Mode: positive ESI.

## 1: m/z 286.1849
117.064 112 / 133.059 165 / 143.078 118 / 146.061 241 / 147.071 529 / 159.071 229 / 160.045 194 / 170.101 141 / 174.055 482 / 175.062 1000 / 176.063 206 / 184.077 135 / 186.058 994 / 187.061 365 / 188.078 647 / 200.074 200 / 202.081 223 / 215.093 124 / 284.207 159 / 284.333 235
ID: Best ion formula, uncertain: C18H24NO2+. Retention time: 503 s.

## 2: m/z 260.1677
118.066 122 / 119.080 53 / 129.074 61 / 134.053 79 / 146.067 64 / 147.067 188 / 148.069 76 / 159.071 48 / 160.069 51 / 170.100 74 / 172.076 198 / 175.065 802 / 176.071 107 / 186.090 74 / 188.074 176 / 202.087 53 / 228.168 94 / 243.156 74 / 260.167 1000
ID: Best ion formula, uncertain: C16H22NO2+. Retention time: 510 s.

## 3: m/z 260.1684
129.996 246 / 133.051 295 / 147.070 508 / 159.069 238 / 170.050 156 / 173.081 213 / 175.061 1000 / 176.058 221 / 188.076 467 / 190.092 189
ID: Reads as calcium adduct ion (CaC15H26N+). This scan alone may not settle the call. Retention time: 515 s.

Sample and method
Species: Pseudomonas aeruginosa
MS platform: microTOF LC
Genotype: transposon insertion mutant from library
Strain: PA14
Extract: ethyl acetate/methanol
Title: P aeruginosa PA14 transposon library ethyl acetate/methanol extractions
Tags: proteomics
Repository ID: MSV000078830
